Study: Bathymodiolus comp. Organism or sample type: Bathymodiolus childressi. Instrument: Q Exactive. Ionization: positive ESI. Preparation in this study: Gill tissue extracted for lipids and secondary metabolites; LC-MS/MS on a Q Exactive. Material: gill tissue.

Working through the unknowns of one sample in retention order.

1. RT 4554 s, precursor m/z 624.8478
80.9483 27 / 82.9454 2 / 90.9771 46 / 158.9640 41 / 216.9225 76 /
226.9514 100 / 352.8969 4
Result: Likely inorganic or metal-containing ion.

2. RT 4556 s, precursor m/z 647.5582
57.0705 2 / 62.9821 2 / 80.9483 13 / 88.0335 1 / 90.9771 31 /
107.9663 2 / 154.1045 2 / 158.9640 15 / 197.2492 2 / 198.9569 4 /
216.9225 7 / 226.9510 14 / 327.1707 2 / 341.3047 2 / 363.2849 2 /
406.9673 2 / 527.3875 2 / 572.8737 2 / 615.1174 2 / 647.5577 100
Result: Likely inorganic or metal-containing ion.

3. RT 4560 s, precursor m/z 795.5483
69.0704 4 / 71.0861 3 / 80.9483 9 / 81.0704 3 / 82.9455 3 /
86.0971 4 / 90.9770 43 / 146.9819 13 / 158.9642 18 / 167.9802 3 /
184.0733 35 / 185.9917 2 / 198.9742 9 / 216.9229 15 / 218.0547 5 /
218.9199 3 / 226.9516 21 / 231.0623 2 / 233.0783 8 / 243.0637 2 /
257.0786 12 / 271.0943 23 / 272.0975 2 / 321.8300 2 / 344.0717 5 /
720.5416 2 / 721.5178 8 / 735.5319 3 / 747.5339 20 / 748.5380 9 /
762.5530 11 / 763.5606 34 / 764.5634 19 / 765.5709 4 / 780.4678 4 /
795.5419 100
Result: By mass alone: 86.0971 C5H12N+, 81.0704 C6H9+, 71.0861 C5H11+, 69.0704 C5H9+.

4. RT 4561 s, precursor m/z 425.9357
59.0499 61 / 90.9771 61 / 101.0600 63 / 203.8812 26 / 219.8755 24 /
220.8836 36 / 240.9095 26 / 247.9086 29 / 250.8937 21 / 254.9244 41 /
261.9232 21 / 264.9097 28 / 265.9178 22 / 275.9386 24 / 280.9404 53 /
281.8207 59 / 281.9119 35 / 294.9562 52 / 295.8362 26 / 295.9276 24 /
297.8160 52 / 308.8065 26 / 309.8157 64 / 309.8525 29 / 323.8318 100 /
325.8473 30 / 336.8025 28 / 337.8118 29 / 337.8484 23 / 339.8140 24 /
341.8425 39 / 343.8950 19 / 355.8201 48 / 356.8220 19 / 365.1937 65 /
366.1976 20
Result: Likely inorganic or metal-containing ion.

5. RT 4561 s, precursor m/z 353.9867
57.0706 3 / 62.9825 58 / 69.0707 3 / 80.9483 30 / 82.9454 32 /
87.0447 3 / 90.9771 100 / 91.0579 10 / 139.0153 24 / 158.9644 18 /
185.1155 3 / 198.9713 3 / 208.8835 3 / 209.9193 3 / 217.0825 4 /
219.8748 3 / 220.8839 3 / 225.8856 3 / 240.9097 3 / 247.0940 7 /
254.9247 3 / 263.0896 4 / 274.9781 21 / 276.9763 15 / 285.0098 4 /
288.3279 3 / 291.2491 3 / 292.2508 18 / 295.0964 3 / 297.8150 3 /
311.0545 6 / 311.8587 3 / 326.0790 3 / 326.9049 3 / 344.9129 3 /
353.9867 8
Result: Likely inorganic or metal-containing ion.

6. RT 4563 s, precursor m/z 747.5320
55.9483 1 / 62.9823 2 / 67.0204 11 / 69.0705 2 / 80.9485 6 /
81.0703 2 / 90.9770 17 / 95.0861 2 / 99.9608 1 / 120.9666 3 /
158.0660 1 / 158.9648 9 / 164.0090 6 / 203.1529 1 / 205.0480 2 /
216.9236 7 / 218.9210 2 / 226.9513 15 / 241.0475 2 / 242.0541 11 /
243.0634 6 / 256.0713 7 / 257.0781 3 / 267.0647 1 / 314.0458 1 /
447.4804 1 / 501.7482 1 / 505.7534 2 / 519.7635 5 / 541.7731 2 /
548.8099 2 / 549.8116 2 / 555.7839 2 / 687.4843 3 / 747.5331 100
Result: By mass alone: 95.0861 C7H11+, 81.0703 C6H9+, 69.0705 C5H9+.

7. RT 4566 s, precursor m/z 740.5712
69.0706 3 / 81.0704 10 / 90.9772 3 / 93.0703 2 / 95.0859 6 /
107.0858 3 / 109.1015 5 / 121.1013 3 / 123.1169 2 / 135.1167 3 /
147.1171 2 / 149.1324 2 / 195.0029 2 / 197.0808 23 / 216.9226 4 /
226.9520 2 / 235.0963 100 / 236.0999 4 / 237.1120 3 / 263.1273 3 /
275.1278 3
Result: By mass alone: 95.0859 C7H11+, 81.0704 C6H9+.

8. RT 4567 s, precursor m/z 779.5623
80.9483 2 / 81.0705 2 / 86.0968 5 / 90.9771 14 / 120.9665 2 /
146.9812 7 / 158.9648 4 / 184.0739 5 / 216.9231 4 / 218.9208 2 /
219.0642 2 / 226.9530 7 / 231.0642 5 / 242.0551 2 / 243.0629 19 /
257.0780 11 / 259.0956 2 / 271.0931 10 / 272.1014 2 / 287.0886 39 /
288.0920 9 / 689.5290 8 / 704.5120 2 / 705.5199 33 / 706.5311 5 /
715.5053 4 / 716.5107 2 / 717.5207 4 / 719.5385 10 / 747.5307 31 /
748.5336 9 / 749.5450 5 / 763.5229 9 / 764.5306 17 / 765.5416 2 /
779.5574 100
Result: By mass alone: 86.0968 C5H12N+, 81.0705 C6H9+.

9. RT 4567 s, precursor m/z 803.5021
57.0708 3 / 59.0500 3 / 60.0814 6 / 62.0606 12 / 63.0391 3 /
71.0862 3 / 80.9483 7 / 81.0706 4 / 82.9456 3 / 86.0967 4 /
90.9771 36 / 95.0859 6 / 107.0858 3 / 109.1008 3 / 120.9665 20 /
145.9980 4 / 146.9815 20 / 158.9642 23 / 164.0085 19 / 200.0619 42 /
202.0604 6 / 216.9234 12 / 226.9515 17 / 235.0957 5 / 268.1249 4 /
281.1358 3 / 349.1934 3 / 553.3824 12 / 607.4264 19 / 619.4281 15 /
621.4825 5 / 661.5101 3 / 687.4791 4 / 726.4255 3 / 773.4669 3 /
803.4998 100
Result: By mass alone: 107.0858 C8H11+, 95.0859 C7H11+, 86.0967 C5H12N+, 81.0706 C6H9+, 71.0862 C5H11+, 62.0606 C2H8NO+, 60.0814 C3H10N+.

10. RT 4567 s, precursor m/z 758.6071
67.0548 10 (C5H7+) / 69.0706 22 (C5H9+) / 79.0547 6 (C6H7+) / 80.9483 8 / 81.0704 66 (C6H9+) /
83.0861 5 (C6H11+) / 90.9771 17 / 93.0703 12 (C7H9+) / 95.0859 35 (C7H11+) / 105.0703 5 (C8H9+) /
107.0858 16 (C8H11+) / 109.1014 27 (C8H13+) / 119.0859 5 (C9H11+) / 121.1012 21 (C9H13+) / 123.1170 14 (C9H15+) /
133.1012 6 (C10H13+) / 135.1167 11 (C10H15+) / 137.1324 11 (C10H17+) / 147.1167 8 (C11H15+) / 149.1325 12 (C11H17+) /
158.9642 6 / 161.1326 5 (C12H17+) / 163.1482 8 (C12H19+) / 183.0658 6 (C9H11O4+) / 184.0736 7 /
197.0807 100 (C10H13O4+) / 198.0840 6 / 198.9738 8 / 205.0860 7 (C12H13O3+) / 216.9227 6 /
221.0807 5 (C12H13O4+) / 226.9515 9 / 235.0963 19 (C13H15O4+) / 237.1123 25 (C13H17O4+) / 263.1280 13 (C15H19O4+) /
277.1440 2
Result: Tentative composition C50H80NO4+.

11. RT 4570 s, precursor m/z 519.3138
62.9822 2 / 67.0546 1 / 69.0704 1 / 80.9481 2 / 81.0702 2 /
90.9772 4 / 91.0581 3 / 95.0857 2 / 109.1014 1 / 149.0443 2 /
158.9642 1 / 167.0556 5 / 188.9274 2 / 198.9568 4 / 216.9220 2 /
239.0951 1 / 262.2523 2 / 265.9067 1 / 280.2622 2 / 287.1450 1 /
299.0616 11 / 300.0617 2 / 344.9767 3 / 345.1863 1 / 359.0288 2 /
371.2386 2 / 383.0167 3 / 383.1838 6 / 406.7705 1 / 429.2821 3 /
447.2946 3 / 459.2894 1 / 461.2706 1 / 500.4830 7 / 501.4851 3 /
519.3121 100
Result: By mass alone: 109.1014 C8H13+, 95.0857 C7H11+, 81.0702 C6H9+, 69.0704 C5H9+, 67.0546 C5H7+.

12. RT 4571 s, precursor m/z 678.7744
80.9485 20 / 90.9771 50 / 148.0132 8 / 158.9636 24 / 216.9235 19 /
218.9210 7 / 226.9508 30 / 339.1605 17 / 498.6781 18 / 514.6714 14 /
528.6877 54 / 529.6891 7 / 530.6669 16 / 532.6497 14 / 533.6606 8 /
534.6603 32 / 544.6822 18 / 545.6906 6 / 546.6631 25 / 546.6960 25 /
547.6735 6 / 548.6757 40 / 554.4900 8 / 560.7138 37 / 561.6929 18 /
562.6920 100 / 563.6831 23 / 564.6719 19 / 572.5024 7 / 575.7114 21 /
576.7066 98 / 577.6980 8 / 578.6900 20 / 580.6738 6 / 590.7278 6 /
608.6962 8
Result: Likely inorganic or metal-containing ion.

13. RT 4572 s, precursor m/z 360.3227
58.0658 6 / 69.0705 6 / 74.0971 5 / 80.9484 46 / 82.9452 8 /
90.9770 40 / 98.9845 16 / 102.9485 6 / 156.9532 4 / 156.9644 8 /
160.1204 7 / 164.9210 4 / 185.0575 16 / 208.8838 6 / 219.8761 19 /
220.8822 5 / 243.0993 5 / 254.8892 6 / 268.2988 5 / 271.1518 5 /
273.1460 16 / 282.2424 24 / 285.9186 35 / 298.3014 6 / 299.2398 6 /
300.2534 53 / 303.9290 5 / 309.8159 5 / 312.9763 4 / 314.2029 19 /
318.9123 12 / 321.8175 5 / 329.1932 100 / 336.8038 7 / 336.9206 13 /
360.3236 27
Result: By mass alone: 69.0705 C5H9+, 58.0658 C3H8N+.

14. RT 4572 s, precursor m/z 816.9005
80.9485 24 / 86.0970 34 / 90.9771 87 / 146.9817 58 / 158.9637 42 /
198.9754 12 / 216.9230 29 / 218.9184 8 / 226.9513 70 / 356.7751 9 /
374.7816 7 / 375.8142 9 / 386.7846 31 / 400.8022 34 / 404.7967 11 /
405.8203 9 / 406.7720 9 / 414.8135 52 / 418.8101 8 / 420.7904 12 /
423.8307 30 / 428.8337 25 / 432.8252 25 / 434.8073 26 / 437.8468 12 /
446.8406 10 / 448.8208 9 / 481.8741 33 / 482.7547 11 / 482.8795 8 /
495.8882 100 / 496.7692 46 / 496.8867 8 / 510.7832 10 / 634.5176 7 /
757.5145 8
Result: By mass alone: 86.0970 C5H12N+.

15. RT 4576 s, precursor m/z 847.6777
67.0069 10 / 67.0549 11 (C5H7+) / 69.0705 16 (C5H9+) / 79.0548 5 (C6H7+) / 80.9484 9 /
81.0703 22 (C6H9+) / 83.0860 20 (C6H11+) / 90.9771 21 / 93.0703 13 (C7H9+) / 95.0858 19 (C7H11+) /
97.1015 11 (C7H13+) / 107.0863 10 (C8H11+) / 109.1016 8 (C8H13+) / 111.1172 8 (C8H15+) / 121.1016 18 (C9H13+) /
123.1166 10 (C9H15+) / 135.1170 11 (C10H15+) / 137.1326 5 (C10H17+) / 146.9823 11 / 149.1327 6 (C11H17+) /
158.9637 15 / 177.1641 9 (C13H21+) / 216.9231 7 / 219.2112 5 (C16H27+) / 226.9514 22 /
237.2213 15 (C16H29O+) / 301.2149 8 (C18H30NaO2+) / 311.2578 41 (C19H35O3+) / 547.4728 48 / 548.4783 6 /
569.4532 43 / 570.4604 8 / 571.4720 30 / 593.4531 83 / 594.4547 16 /
847.6779 100 (precursor)
Result: Ion formula C53H92NaO6+; adduct and structure open. Class: Glycerolipids.

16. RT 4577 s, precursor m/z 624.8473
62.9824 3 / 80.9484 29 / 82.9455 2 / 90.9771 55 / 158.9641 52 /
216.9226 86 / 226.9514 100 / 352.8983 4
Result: Likely inorganic or metal-containing ion.
